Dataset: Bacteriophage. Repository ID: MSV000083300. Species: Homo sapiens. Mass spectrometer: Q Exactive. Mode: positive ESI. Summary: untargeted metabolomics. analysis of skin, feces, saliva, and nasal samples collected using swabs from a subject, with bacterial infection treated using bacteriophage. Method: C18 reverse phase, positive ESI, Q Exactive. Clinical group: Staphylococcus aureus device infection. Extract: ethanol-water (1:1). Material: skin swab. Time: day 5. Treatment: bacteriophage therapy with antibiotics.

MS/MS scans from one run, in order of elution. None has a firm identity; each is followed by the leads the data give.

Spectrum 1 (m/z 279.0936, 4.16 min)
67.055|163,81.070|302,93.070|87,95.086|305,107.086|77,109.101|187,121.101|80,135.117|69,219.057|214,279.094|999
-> The ion is C18H16OP+.

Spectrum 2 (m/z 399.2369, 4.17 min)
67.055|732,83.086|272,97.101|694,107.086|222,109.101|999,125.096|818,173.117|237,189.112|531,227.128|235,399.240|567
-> Ion C21H35O7+, likely [M+H]+ of C21H34O7; structure open.
Assigned peaks: 399.240 C21H35O7+ precursor | 227.128 C12H19O4+ | 189.112 C9H17O4+ | 173.117 C9H17O3+ | 125.096 C8H13O+ | 109.101 C8H13+ | 107.086 C8H11+ | 97.101 C7H13+ | 83.086 C6H11+ | 67.055 C5H7+

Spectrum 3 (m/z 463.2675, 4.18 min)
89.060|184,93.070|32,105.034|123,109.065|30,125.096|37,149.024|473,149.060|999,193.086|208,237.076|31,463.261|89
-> Tentative composition C24H40NaO7+. This ion alone may not settle the call.
Assigned peaks: 193.086 C11H13O3+ | 149.060 C9H9O2+ | 149.024 C8H5O3+ | 105.034 C7H5O+

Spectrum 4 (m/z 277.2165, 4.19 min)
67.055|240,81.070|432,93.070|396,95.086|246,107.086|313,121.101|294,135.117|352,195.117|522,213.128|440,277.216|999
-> The ion is C18H29O2+.
Assigned peaks: 277.216 C18H29O2+ precursor | 135.117 C10H15+ | 121.101 C9H13+ | 107.086 C8H11+ | 95.086 C7H11+ | 93.070 C7H9+ | 81.070 C6H9+ | 67.055 C5H7+

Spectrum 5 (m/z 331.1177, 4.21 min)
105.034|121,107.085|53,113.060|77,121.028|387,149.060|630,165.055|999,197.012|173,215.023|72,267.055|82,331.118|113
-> Ion C18H19O6+, likely [M+H]+ of C18H18O6; structure open.
Assigned peaks: 331.118 C18H19O6+ precursor | 165.055 C9H9O3+ | 149.060 C9H9O2+ | 121.028 C7H5O2+ | 113.060 C6H9O2+ | 107.085 C8H11+ | 105.034 C7H5O+
Ranked candidates for C18H18O6 [M+H]+: O=C(OCCOCCOC(=O)c1ccc(O)cc1)c1ccccc1 (in silico): 0.09 | O=C(OCCOCCOC(=O)c1ccccc1O)c1ccccc1 (in silico): 0.08 | none of these: 0.83

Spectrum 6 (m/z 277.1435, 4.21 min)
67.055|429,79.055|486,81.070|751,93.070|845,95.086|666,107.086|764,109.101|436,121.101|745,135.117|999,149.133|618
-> Tentative composition C16H21O4+.
Assigned peaks: 149.133 C11H17+ | 135.117 C10H15+ | 121.101 C9H13+ | 109.101 C8H13+ | 107.086 C8H11+ | 95.086 C7H11+ | 93.070 C7H9+ | 81.070 C6H9+ | 79.055 C6H7+ | 67.055 C5H7+

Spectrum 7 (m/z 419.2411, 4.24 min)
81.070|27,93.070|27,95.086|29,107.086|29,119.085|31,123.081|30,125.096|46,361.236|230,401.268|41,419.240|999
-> Ion C22H36NaO6+, likely [M+Na]+ of C22H36O6; structure open.
Assigned peaks: 419.240 C22H36NaO6+ precursor | 361.236 C20H34NaO4+ | 125.096 C8H13O+ | 123.081 C8H11O+ | 119.085 C9H11+ | 107.086 C8H11+ | 95.086 C7H11+ | 93.070 C7H9+ | 81.070 C6H9+
Ranked candidates for C22H36O6 [M+Na]+: 10-Hydroxy-18-methoxybetaenone, CCC(C)C1C(C)(O)C(=O)C2(O)CC(C)(O)CC(C)C2C1(C)C(=O)C=COC: 0.07 | CCC1OC(=O)C(C)C(O)C(C)C2OC3(OC1(C)C=C3C)C(C)CC2(C)OC: 0.06 | none of these: 0.87

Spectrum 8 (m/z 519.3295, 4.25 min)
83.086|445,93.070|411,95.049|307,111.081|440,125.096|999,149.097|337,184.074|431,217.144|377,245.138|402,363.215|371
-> Fragments with one fitting formula: 149.097 C10H13O+, 125.096 C8H13O+, 111.081 C7H11O+, 95.049 C6H7O+, 93.070 C7H9+, 83.086 C6H11+. Ranked ion formulas (unconfirmed): C28H48NaO7+ (score 0.31, explains 100%).

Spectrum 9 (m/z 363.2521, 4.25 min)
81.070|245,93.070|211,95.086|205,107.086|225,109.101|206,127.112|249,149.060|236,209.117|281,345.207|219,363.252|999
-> Tentative composition C22H35O4+.
Assigned peaks: 363.252 C22H35O4+ precursor | 209.117 C12H17O3+ | 149.060 C9H9O2+ | 127.112 C8H15O+ | 109.101 C8H13+ | 107.086 C8H11+ | 95.086 C7H11+ | 93.070 C7H9+ | 81.070 C6H9+

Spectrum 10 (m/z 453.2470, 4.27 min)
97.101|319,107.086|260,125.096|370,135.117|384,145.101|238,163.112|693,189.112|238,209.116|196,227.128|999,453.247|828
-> Possibly a dimer of the ion at 227.128. Fragments with one fitting formula: 163.112 C11H15O+, 145.101 C11H13+, 135.117 C10H15+, 125.096 C8H13O+, 107.086 C8H11+, 97.101 C7H13+. Ranked ion formulas (unconfirmed): C24H37O8+ (score 0.18, explains 91%).

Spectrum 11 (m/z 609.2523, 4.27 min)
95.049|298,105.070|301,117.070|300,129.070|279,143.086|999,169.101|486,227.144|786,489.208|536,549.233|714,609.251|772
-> Ion C28H42NaO13+, likely [M+Na]+ of C28H42O13; structure open.
Assigned peaks: 609.251 C28H42NaO13+ precursor | 549.233 C28H37O11+ | 489.208 C24H34NaO9+ | 227.144 C16H19O+ | 169.101 C13H13+ | 143.086 C11H11+ | 129.070 C10H9+ | 117.070 C9H9+ | 105.070 C8H9+ | 95.049 C6H7O+

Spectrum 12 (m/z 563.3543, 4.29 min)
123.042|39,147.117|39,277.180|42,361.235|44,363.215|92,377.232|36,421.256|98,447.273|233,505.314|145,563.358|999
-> Ion C30H52NaO8+, likely [M+Na]+ of C30H52O8; structure open.
Assigned peaks: 563.358 C30H52NaO8+ precursor | 505.314 C27H46NaO7+ | 447.273 C24H40NaO6+ | 421.256 C22H38NaO6+ | 377.232 C22H33O5+ | 363.215 C19H32NaO5+ | 361.235 C20H34NaO4+ | 277.180 C17H25O3+ | 147.117 C11H15+ | 123.042 C5H8NaO2+
Ranked candidates for C30H52O8 [M+Na]+: CC(C)(O)C=CCC(C)(O)C1CCC(C)(C2CCC(C3(C)CCC(C(C)(O)CC=CC(C)(C)OO)O3)O2)O1: 0.23 | none of these: 0.77

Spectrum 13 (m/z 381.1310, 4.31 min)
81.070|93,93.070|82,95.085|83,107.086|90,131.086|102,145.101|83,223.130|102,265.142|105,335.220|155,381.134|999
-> Fragments with one fitting formula: 145.101 C11H13+, 131.086 C10H11+, 107.086 C8H11+, 95.085 C7H11+, 93.070 C7H9+, 81.070 C6H9+.

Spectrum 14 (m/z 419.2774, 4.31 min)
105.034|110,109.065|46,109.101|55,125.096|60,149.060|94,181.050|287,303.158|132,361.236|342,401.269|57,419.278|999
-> Ion C23H40NaO5+, likely [M+Na]+ of C23H40O5; structure open.
Assigned peaks: 419.278 C23H40NaO5+ precursor | 361.236 C20H34NaO4+ | 181.050 C9H9O4+ | 149.060 C9H9O2+ | 125.096 C8H13O+ | 109.101 C8H13+ | 109.065 C7H9O+ | 105.034 C7H5O+
Ranked candidates for C23H40O5 [M+Na]+: CC1CCC2C3(C)COC(C)(C)OC3CCC2(C)C12CCC(CO)(CCO)O2: 0.32 | CC1(C)OCC(C2(C)CCC3C4(C)CCCC(C)(C)C4C(O)C(O)C3(C)O2)O1: 0.03 | none of these: 0.65

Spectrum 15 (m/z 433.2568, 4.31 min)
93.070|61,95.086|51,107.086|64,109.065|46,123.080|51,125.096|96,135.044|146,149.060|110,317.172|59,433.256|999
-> Tentative composition C23H38NaO6+.
Assigned peaks: 433.256 C23H38NaO6+ precursor | 317.172 C17H26NaO4+ | 149.060 C9H9O2+ | 135.044 C8H7O2+ | 125.096 C8H13O+ | 123.080 C8H11O+ | 109.065 C7H9O+ | 107.086 C8H11+ | 95.086 C7H11+ | 93.070 C7H9+
